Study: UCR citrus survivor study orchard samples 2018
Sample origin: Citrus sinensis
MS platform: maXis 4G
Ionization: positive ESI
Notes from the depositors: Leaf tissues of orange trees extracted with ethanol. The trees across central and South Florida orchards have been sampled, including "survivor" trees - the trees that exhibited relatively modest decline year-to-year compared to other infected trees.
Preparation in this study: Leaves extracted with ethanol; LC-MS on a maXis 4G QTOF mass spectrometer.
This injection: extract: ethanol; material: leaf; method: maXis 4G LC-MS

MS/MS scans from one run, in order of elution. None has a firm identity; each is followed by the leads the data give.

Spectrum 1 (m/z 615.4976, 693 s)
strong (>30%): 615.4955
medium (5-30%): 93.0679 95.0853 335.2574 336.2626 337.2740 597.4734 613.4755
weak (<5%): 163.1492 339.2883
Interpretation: Ion formula probably C39H67O5+.

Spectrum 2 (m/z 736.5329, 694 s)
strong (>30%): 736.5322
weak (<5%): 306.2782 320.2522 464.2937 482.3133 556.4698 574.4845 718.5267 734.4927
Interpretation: Ion formula probably C40H75NNaO9+.

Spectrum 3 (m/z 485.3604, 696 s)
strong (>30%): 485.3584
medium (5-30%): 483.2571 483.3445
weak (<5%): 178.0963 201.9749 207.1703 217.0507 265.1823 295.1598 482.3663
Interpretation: Composition C29H50NaO4+; not identified further. This ion alone may not settle the call.

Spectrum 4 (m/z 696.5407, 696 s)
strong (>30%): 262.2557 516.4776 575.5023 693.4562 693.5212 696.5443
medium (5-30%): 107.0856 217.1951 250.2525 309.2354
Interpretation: Ion formula probably C40H74NO8+.

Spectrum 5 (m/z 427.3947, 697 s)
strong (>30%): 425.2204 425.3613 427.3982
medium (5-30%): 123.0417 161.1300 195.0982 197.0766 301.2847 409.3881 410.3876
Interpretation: No formula scored well. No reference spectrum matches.

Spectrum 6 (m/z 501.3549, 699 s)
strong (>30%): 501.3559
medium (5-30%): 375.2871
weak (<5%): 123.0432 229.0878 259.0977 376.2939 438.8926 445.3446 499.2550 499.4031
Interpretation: Ion formula probably C29H50NaO5+. This ion alone may not settle the call. (p = 0.80).
Fragment ions: m/z 501.3559 precursor; m/z 375.2871 C22H40NaO3+ (C7H10O2 lost); m/z 123.0432 C7H7O2+

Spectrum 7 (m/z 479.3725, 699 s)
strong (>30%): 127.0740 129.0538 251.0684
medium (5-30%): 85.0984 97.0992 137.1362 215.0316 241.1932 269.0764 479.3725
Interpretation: Ion formula probably C29H51O5+. A better scan would help confirm this. Much of the strong signal is not assigned to this ion.

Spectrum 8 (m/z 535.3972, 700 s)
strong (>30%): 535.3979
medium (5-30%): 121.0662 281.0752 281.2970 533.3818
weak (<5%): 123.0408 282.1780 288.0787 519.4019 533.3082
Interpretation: Ion formula probably C30H56NaO6+.

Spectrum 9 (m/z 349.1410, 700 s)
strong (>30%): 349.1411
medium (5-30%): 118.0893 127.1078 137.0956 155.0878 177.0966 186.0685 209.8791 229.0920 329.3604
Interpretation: Composition C20H22NaO4+; not identified further. This ion alone may not settle the call.

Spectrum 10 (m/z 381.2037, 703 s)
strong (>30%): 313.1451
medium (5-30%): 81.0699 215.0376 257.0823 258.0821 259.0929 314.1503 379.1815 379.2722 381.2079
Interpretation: Ion formula probably C22H30NaO4+. A better scan would help confirm this.

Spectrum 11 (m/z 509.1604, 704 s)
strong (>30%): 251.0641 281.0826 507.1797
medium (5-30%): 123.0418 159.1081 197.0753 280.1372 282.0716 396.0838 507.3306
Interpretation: No formula scored well. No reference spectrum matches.

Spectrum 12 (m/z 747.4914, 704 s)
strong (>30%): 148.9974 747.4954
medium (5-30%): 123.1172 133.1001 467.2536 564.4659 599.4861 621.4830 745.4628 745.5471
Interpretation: Tentatively the lipid PS 32:3 (C38H68NO10P, [M+NH4]+). (p = 0.58).
Fragment ions: m/z 747.4954 precursor; m/z 599.4861 C35H67O7+ (C3H5N2O3P lost); m/z 133.1001 C10H13+; m/z 123.1172 C9H15+

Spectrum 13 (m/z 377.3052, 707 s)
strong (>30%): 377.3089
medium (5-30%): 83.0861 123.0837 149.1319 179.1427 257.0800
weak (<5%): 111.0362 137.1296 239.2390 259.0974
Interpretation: Small ions: 149.1319 C11H17+. No formula scored well. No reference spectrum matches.

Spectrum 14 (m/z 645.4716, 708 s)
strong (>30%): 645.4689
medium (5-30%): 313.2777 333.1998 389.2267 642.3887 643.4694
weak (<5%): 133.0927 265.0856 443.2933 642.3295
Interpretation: Composition C37H66NaO7+; not identified further. A better scan would help confirm this.

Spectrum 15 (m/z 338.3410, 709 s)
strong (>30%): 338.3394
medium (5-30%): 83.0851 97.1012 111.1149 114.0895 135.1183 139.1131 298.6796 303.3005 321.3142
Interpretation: Mass differences fit NH3 to 321.3142. Small ions: 97.1012 C7H13+, 83.0851 C6H11+. Formula candidates: C22H44NO+ (score 0.24, explains 22%). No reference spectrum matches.

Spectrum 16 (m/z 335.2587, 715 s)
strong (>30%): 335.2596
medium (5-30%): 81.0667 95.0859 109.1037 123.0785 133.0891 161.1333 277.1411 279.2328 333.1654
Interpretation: Ion formula probably C21H35O3+. Possibly formed in the source.

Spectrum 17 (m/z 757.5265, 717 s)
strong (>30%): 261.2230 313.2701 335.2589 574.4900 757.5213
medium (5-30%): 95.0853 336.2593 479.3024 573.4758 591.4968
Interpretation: Ion formula probably C45H73O9+. A better scan would help confirm this.

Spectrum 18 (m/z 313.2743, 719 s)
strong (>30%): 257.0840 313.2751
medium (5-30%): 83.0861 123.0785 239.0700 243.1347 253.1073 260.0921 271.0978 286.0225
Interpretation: Ion formula probably C19H37O3+. A better scan would help confirm this. Much of the strong signal is not assigned to this ion.

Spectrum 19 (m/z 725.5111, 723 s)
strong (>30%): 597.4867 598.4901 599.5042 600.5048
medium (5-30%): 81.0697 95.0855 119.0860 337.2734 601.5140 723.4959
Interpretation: C41H74O8P+; most likely C41H73O8P as [M+H]+. No structure assigned. (p = 0.92).
Fragment ions: m/z 599.5042 C39H67O4+ (C2H7O4P lost); m/z 337.2734 C21H37O3+; m/z 119.0860 C9H11+; m/z 95.0855 C7H11+; m/z 81.0697 C6H9+
Candidates for C41H73O8P [M+H]+, with the chance of each: CCCCCC=CCC=CCCCCCCCC(=O)OCC(COP(=O)(O)OCC)OC(=O)CCCCCCCC=CCC=CCCCCC, p=30%; CCC=CCC=CCC=CCCCCCCCCCC(=O)OC(COC(=O)CCCCCCCC=CCCCCCC)COP(=O)(O)OCC, p=9%; not listed, p=61%

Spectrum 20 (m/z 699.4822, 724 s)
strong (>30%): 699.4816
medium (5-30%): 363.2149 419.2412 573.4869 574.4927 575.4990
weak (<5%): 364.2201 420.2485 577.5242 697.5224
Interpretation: Ion formula probably C40H68NaO8+. A better scan would help confirm this. (p = 0.81).
Fragment ions: m/z 699.4816 precursor; m/z 420.2485 C22H37NaO6+•; m/z 363.2149 C19H32NaO5+

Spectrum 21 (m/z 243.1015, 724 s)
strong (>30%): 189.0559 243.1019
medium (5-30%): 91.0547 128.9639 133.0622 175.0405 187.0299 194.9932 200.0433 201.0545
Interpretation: Composition C15H15O3+; not identified further.

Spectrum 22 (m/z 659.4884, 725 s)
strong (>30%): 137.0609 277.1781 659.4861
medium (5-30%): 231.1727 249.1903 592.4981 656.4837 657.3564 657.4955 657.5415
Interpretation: Ion formula probably C40H67O7+. A better scan would help confirm this.

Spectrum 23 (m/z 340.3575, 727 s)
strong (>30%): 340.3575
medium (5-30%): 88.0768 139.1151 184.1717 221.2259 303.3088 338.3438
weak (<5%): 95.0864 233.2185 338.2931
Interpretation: Composition C22H46NO+; not identified further. A better scan would help confirm this.

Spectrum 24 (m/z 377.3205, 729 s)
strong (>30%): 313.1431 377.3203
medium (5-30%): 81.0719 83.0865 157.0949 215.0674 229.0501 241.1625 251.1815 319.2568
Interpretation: Ion formula probably C28H41+. A better scan would help confirm this.

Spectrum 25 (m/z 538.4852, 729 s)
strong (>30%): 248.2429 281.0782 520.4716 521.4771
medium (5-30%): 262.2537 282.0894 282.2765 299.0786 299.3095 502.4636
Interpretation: Composition C33H64NO4+; not identified further. A better scan would help confirm this.

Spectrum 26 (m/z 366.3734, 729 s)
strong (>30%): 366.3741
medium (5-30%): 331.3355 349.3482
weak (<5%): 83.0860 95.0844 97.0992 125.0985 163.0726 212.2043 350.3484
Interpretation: Composition C24H48NO+; not identified further.

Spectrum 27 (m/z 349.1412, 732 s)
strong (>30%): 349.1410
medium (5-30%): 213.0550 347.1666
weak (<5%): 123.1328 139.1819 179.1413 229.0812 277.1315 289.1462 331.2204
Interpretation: Ion formula probably C20H22NaO4+.

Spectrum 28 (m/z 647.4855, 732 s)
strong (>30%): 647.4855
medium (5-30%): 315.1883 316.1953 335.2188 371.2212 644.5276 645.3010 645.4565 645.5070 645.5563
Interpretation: Ion formula probably C37H68NaO7+. A better scan would help confirm this.

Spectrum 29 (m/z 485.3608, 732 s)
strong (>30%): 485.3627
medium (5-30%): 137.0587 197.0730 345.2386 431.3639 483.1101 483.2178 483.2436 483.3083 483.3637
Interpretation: Composition C29H50NaO4+; not identified further. This ion alone may not settle the call.

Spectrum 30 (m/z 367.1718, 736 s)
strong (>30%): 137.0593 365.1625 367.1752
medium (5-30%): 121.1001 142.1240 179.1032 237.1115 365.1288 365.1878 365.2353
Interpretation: No formula scored well. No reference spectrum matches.

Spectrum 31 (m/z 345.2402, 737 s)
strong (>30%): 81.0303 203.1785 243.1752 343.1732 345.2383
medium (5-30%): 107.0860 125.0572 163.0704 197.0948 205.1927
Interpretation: Ion formula probably C20H34NaO3+.

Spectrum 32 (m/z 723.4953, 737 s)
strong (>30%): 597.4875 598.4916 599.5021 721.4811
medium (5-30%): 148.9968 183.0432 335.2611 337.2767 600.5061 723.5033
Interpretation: C41H72O8P+; most likely C41H71O8P as [M+H]+. No structure assigned. (p = 0.89).
Fragment ions: m/z 723.5033 precursor; m/z 599.5021 C39H67O4+ (C2H5O4P lost); m/z 597.4875 C39H65O4+ (C2H7O4P lost); m/z 183.0432 C12H7O2+
Candidates for C41H71O8P [M+H]+, with the chance of each: CCC=CCC=CCC=CCCCCCCCC(=O)OC(COC(=O)CCCCCCCC=CCC=CCCCCC)COP(=O)(O)OCC, p=30%; not listed, p=70%

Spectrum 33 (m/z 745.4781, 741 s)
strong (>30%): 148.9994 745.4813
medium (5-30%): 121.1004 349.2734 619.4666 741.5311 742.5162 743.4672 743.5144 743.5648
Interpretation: Ion formula probably C41H71NaO8P+.

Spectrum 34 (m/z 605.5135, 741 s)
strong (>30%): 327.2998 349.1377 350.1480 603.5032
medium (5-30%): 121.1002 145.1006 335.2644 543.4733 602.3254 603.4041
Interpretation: Composition C38H69O5+; not identified further. A better scan would help confirm this. Much of the strong signal is not assigned to this ion.
